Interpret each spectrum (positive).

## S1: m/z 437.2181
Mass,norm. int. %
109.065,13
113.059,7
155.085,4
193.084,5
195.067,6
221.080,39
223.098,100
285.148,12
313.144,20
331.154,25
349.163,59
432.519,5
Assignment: Likely formula C23H32O8 ([M+H]+, ion C23H33O8+). A better scan would help confirm this. Eluted at 2.1 min.
Ranked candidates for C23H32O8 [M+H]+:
  10,11-dihydroxy-citreoviridin, COc1cc(=O)oc(C=CC=CC(O)C(O)C(C)=CC2(C)OC(C)C(C)(O)C2O)c1C: 0.34
  CCC1OC2(C)C(O)C(CC(O)C=CC=Cc3oc(=O)cc(OC)c3C)OC1(C)C2O: 0.07
  something else: 0.59

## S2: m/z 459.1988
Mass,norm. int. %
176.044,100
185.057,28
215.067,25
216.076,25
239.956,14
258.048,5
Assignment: Likely formula C23H32O8 ([M+Na]+, ion C23H32NaO8+). A better scan would help confirm this. Eluted at 2.2 min.
Ranked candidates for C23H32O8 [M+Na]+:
  10,11-dihydroxy-citreoviridin, COc1cc(=O)oc(C=CC=CC(O)C(O)C(C)=CC2(C)OC(C)C(C)(O)C2O)c1C: 0.44
  CCC1OC2(C)C(O)C(CC(O)C=CC=Cc3oc(=O)cc(OC)c3C)OC1(C)C2O: 0.09
  something else: 0.47

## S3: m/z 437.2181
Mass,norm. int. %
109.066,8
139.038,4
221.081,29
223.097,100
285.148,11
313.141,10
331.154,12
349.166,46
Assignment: Likely formula C23H32O8 ([M+H]+, ion C23H33O8+). A better scan would help confirm this. Eluted at 2.2 min.
Ranked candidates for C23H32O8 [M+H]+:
  10,11-dihydroxy-citreoviridin, COc1cc(=O)oc(C=CC=CC(O)C(O)C(C)=CC2(C)OC(C)C(C)(O)C2O)c1C: 0.34
  CCC1OC2(C)C(O)C(CC(O)C=CC=Cc3oc(=O)cc(OC)c3C)OC1(C)C2O: 0.07
  something else: 0.59

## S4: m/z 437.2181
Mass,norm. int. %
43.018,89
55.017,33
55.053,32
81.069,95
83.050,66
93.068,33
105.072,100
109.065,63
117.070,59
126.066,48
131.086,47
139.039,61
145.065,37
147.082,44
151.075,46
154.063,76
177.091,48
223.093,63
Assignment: Likely formula C23H32O8 ([M+H]+, ion C23H33O8+). Eluted at 2.2 min.

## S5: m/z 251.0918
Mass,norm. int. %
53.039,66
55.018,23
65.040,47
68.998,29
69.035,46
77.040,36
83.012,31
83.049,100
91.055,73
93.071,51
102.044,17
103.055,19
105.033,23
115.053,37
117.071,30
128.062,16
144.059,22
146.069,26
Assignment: Likely formula C13H14O5 ([M+H]+, ion C13H15O5+). Eluted at 2.5 min.

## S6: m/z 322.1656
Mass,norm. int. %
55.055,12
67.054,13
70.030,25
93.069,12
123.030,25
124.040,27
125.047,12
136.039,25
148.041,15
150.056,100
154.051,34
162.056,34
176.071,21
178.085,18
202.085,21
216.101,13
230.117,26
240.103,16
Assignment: Ion formula probably C17H24NO5+. Eluted at 2.5 min.

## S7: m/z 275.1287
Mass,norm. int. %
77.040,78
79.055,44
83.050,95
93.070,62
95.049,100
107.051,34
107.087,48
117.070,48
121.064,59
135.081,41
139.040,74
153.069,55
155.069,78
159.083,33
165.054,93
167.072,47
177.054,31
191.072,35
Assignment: Likely formula C16H18O4 ([M+H]+, ion C16H19O4+). Eluted at 2.5 min.

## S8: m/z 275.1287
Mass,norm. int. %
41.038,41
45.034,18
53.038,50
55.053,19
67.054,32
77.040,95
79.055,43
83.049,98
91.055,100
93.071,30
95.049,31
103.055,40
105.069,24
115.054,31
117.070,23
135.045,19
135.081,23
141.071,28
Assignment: Ion formula probably C16H19O4+. Eluted at 2.5 min.

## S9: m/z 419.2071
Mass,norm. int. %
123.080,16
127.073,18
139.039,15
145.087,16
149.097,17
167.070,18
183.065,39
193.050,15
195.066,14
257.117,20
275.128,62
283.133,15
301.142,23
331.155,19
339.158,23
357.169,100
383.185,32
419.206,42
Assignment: Likely formula C23H30O7 ([M+H]+, ion C23H31O7+). Eluted at 2.5 min.
Ranked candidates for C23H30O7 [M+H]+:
  10Z-isocitreoviridinol, COc1cc(=O)oc(C=CC=CC=CC2(C)OC3(C)C(C)OC(C)(C2O)C3O)c1C: 0.14
  COc1cc(=O)oc(C=CC=CC=CC(C)=CC2(C)OC(C)C(C)(O)C2O)c1OC: 0.06
  COc1cc(=O)oc(C=CC2OC2C=CC(C)=CC2(C)OC(C)C(C)(O)C2O)c1C (in silico): 0.04
  something else: 0.76

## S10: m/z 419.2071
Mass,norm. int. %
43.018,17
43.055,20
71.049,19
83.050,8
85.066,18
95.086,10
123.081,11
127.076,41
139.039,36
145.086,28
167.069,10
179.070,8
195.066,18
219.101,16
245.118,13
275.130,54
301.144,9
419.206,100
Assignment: Likely formula C23H30O7 ([M+H]+, ion C23H31O7+). Eluted at 2.5 min.
Ranked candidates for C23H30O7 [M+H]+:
  10Z-isocitreoviridinol, COc1cc(=O)oc(C=CC=CC=CC2(C)OC3(C)C(C)OC(C)(C2O)C3O)c1C: 0.24
  COc1cc(=O)oc(C=CC=CC=CC(C)(O)C2OC3(C)C(C)OC2(C)C3O)c1C: 0.04
  something else: 0.72

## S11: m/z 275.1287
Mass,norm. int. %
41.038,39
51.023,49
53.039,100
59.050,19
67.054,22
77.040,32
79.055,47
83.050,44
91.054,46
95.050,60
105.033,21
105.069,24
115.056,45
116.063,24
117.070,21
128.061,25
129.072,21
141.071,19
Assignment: Ion formula probably C16H19O4+. Eluted at 2.6 min.

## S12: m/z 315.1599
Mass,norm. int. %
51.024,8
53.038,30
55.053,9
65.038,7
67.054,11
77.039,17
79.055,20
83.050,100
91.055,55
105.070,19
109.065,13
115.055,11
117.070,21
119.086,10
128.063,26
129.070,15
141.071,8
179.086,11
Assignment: Ion formula probably C19H23O4+. May be an in-source fragment. Eluted at 2.6 min.

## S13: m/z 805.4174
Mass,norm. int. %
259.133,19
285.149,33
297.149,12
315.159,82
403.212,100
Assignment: Tentatively Citreoviridin, COc1cc(=O)oc(C=CC=CC=CC(C)=CC2(C)OC(C)C(C)(O)C2O)c1C or a related isomer (C23H30O6, [2M+H]+). Another ion of the same compound would help confirm this. Eluted at 2.6 min.

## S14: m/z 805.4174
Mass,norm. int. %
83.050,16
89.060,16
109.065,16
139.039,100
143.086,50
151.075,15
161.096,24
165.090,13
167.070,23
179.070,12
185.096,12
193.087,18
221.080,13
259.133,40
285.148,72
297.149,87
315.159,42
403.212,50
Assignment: Ion formula probably C46H61O12+. Eluted at 2.6 min.

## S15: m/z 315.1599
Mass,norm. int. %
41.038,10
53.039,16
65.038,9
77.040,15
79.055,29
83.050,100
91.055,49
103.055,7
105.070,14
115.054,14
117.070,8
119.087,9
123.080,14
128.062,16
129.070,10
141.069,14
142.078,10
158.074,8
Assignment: Ion formula probably C19H23O4+. May be an in-source fragment. Eluted at 2.6 min.

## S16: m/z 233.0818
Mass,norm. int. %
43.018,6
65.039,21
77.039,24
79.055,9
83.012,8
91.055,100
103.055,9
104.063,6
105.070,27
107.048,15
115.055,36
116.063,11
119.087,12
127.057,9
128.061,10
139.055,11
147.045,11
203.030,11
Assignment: Likely formula C13H12O4 ([M+H]+, ion C13H13O4+). Eluted at 2.6 min.

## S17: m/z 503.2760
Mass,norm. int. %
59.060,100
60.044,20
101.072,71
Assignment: By mass alone: 101.072 C4H9N2O+, 60.044 C2H6NO+, 59.060 C2H7N2+. Eluted at 2.7 min.

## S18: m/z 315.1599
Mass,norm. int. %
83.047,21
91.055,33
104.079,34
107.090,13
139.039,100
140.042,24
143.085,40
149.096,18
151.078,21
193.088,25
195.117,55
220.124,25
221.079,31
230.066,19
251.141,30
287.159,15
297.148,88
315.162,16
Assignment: Ion formula probably C19H23O4+. May be an in-source fragment. Eluted at 2.7 min.

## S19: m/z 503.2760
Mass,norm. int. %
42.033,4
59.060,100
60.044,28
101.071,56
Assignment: By mass alone: 101.071 C4H9N2O+, 60.044 C2H6NO+, 59.060 C2H7N2+. Eluted at 2.7 min.

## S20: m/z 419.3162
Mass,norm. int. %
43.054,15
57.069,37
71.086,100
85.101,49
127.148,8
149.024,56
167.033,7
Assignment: Likely Diisononyl phthalate, CC(C)CCCCCCOC(=O)c1ccccc1C(=O)OCCCCCCC(C)C or a close isomer (C26H42O4, [M+H]+). Class: Benzene and substituted derivatives. A better scan would help confirm this. Eluted at 2.7 min.
Ranked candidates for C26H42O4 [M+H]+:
  Diisononyl phthalate, CC(C)CCCCCCOC(=O)c1ccccc1C(=O)OCCCCCCC(C)C: 0.71
  Bis(3,5,5-trimethylhexyl) phthalate, CC(CCOC(=O)c1ccccc1C(=O)OCCC(C)CC(C)(C)C)CC(C)(C)C: 0.07
  something else: 0.22

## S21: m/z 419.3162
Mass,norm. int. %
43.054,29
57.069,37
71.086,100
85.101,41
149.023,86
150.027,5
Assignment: Likely Diisononyl phthalate, CC(C)CCCCCCOC(=O)c1ccccc1C(=O)OCCCCCCC(C)C or a close isomer (C26H42O4, [M+H]+). Class: Benzene and substituted derivatives. A better scan would help confirm this. Eluted at 2.7 min.
Ranked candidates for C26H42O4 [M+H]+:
  Diisononyl phthalate, CC(C)CCCCCCOC(=O)c1ccccc1C(=O)OCCCCCCC(C)C: 0.71
  Bis(3,5,5-trimethylhexyl) phthalate, CC(CCOC(=O)c1ccccc1C(=O)OCCC(C)CC(C)(C)C)CC(C)(C)C: 0.07
  something else: 0.22

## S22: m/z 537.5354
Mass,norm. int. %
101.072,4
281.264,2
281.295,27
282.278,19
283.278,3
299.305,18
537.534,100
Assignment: Tentatively N-[2-(hexadecanoylamino)ethyl]hexadecanamide, CCCCCCCCCCCCCCCC(=O)NCCNC(=O)CCCCCCCCCCCCCCC or a related isomer (C34H68N2O2, [M+H]+). Class: Fatty Acyls. Eluted at 2.7 min.
Ranked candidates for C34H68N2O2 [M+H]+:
  N-[2-(hexadecanoylamino)ethyl]hexadecanamide, CCCCCCCCCCCCCCCC(=O)NCCNC(=O)CCCCCCCCCCCCCCC: 0.66
  something else: 0.34

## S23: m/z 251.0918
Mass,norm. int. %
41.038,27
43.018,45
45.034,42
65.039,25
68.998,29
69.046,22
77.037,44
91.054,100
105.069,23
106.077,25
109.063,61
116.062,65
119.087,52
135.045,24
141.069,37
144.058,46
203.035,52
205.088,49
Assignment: Likely Citrinin, CC1=c2c(C)c(O)c(C(=O)O)c(O)c2=COC1C (C13H14O5, [M+H]+). Eluted at 3.0 min.
Ranked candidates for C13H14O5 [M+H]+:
  Citrinin, CC1=c2c(C)c(O)c(C(=O)O)c(O)c2=COC1C: 0.79
  Salfredin 4, CC1(C)C=Cc2c(cc(CO)c(C(=O)O)c2O)O1: 0.03
  something else: 0.18

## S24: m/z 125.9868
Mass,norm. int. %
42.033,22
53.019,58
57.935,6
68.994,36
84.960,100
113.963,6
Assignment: Reads as inorganic or metal-containing ion. A better scan would help confirm this. Eluted at 3.2 min.

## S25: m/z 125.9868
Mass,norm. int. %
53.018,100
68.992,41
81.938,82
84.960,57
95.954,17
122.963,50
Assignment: Reads as inorganic or metal-containing ion. A better scan would help confirm this. Eluted at 3.2 min.

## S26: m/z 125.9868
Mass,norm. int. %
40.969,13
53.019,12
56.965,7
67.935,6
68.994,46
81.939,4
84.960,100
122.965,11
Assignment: Reads as inorganic or metal-containing ion. A better scan would help confirm this. Eluted at 3.2 min.

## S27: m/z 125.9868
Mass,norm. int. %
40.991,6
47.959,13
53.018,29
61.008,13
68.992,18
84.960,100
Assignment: Reads as inorganic or metal-containing ion. A better scan would help confirm this. Eluted at 3.3 min.

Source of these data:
Organism or sample type: Penicillium manginii
MS platform: 6545 Q-TOF LC/MS
Genotype: wild type
Strain: 31230
Medium: CY30
Extract: diluted in acetonitrile
Time: 11 days
Project: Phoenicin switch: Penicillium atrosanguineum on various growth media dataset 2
